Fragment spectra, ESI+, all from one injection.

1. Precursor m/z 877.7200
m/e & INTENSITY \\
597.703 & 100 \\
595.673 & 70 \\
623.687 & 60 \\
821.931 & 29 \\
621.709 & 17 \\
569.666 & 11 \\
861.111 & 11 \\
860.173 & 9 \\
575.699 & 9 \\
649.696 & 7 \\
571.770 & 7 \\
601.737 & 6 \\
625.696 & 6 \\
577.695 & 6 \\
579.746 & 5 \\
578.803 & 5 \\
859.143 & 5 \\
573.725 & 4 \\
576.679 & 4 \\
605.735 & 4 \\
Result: Ion formula C55H98NaO6+; adduct and structure open. A better scan would help confirm this. RT = 4217 s

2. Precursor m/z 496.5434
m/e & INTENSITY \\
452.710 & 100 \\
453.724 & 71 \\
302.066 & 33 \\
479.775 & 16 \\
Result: Ion formula C33H70NO+; adduct and structure open. A better scan would help confirm this. RT = 4234 s

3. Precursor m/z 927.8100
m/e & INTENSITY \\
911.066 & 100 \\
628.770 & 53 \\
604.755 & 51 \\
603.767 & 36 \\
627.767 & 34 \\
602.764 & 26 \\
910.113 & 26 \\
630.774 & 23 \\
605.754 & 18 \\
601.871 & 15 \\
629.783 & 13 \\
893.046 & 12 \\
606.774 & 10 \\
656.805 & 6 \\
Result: Ion formula probably C59H108NO6+. The selected precursor is its M+1 isotope peak. RT = 4255 s

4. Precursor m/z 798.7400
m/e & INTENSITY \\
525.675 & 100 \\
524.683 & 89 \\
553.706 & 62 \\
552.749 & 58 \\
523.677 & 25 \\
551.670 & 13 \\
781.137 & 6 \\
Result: Ion formula probably C49H98NO6+. The selected precursor is its M+2 isotope peak. RT = 4234 s

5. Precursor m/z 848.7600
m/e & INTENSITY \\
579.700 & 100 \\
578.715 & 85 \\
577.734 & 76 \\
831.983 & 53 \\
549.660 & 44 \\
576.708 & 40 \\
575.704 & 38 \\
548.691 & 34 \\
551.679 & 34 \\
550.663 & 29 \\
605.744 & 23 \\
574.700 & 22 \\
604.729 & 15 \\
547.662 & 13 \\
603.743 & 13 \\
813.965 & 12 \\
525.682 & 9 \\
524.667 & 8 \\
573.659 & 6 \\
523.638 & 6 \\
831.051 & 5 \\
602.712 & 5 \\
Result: Ion formula probably C53H100NO6+. The selected precursor is its M+2 isotope peak. RT = 4222 s

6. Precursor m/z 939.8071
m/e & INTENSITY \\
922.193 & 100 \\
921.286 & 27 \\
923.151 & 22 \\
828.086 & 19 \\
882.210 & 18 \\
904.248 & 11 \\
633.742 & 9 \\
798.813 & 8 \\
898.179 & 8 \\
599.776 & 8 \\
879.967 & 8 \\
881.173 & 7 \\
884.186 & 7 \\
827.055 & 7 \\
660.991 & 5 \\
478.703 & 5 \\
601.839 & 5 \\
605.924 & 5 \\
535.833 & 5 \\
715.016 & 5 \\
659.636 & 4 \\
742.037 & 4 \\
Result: Ion formula probably C59H107N2O6+. This ion alone may not settle the call. RT = 4219 s

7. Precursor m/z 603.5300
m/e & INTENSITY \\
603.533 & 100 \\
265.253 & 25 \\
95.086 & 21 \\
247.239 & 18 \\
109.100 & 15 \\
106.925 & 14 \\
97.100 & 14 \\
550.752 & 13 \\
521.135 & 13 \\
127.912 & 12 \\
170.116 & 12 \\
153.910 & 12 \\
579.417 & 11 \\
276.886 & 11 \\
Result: Ion formula probably C37H72NaO4+. RT = 4232 s

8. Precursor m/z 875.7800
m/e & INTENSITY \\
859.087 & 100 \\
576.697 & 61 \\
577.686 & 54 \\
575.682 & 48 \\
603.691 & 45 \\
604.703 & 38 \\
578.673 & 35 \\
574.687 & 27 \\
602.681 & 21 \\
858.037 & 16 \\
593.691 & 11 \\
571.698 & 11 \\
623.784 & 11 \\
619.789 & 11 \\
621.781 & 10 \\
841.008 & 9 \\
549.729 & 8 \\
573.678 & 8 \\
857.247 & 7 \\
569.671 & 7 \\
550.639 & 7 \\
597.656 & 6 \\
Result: Ion formula probably C55H104NO6+. The selected precursor is its M+1 isotope peak. RT = 4203 s

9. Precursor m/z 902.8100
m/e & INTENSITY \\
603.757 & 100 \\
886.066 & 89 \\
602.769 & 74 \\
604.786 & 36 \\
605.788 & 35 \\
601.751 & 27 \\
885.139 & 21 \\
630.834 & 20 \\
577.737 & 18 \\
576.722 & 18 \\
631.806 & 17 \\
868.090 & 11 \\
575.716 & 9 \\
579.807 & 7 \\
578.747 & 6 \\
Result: Ion formula probably C57H108NO6+. A better scan would help confirm this. RT = 4248 s

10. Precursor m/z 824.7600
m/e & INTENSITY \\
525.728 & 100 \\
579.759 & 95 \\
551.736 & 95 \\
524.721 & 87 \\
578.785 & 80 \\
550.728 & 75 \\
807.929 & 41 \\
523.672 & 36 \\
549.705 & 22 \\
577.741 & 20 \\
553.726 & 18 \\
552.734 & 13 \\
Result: Ion formula probably C51H100NO6+. The selected precursor is its M+2 isotope peak. RT = 4233 s

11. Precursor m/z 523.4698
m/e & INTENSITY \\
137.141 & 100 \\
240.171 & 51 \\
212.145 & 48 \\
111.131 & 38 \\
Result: Ion formula C33H63O4+; adduct and structure open. A better scan would help confirm this. RT = 4244 s

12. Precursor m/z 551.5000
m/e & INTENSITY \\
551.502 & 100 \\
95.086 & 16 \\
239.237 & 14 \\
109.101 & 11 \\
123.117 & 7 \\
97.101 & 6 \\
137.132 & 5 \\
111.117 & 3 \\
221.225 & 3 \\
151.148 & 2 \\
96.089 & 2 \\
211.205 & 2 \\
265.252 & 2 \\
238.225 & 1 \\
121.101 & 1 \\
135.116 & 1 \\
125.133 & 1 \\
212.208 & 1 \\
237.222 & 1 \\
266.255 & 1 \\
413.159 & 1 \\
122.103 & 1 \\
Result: Ion formula C35H67O4+; adduct and structure open. Class: Glycerolipids. Estimated probability 1.00. RT = 4237 s.
Assigned peaks: m/z 551.502 C35H67O4+ (precursor); m/z 265.252 C18H33O+; m/z 239.237 C16H31O+; m/z 237.222 C16H29O+; m/z 221.225 C16H29+; m/z 211.205 C14H27O+; m/z 151.148 C11H19+; m/z 137.132 C10H17+; m/z 135.116 C10H15+; m/z 125.133 C9H17+; m/z 123.117 C9H15+; m/z 121.101 C9H13+; m/z 111.117 C8H15+; m/z 109.101 C8H13+; m/z 97.101 C7H13+; m/z 95.086 C7H11+

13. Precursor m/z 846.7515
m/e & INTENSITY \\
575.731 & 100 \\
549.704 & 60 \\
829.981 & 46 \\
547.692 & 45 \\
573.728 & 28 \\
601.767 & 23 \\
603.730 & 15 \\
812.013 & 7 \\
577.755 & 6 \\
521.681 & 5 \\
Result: Ion formula C53H100NO6+; adduct and structure open. A better scan would help confirm this. RT = 4211 s

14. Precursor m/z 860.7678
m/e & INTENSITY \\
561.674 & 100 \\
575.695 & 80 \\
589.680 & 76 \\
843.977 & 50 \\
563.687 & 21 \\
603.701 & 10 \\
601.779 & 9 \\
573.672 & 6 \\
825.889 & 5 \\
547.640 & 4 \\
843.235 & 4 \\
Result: Ion formula probably C54H102NO6+. RT = 4219 s

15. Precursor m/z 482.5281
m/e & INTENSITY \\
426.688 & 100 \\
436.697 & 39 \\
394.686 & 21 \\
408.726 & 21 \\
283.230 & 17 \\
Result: Ion formula C32H68NO+; adduct and structure open. A better scan would help confirm this. RT = 4225 s

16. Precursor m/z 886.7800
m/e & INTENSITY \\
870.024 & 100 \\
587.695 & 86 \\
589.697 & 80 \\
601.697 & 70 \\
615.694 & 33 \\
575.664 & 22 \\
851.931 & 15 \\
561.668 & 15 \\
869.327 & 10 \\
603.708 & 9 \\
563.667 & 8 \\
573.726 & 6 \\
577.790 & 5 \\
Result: Ion formula C56H104NO6+; adduct and structure open. A better scan would help confirm this. RT = 4229 s

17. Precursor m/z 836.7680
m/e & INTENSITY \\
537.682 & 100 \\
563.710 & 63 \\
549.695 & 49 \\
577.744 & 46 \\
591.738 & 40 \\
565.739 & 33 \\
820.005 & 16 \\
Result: Ion formula C52H102NO6+; adduct and structure open. A better scan would help confirm this. RT = 4253 s

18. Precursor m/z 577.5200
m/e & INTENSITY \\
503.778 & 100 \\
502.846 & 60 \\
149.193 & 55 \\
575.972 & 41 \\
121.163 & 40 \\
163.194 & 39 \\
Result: Ion formula C37H69O4+; adduct and structure open. A better scan would help confirm this. RT = 4252 s

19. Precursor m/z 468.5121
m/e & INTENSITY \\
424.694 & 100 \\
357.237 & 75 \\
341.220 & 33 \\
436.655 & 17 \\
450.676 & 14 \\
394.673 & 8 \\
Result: Ion formula C31H66NO+; adduct and structure open. A better scan would help confirm this. RT = 4209 s

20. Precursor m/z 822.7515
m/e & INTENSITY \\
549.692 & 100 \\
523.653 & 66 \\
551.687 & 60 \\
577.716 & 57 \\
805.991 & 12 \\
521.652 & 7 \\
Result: Ion formula C51H100NO6+; adduct and structure open. A better scan would help confirm this. RT = 4246 s

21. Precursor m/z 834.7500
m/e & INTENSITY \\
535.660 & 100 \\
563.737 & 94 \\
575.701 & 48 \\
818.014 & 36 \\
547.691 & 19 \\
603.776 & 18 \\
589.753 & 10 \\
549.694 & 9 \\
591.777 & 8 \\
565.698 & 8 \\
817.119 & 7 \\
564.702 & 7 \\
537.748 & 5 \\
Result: Ion formula probably C52H100NO6+. A better scan would help confirm this. RT = 4209 s

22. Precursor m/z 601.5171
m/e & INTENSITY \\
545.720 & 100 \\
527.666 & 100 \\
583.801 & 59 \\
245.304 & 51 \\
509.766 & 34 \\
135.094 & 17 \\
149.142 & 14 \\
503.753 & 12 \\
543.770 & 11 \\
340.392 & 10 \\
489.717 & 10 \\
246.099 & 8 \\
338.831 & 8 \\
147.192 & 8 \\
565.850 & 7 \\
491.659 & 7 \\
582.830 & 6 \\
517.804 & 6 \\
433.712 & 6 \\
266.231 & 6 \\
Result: Ion formula C39H69O4+; adduct and structure open. A better scan would help confirm this. RT = 4204 s

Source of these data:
Source: Homo sapiens
Instrument: LTQ Orbitrap Velos
Method: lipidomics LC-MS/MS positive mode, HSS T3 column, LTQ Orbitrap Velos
Time: 48 h
Treatment: icMERS-CoV infection
Material: primary human airway epithelial cells
Study: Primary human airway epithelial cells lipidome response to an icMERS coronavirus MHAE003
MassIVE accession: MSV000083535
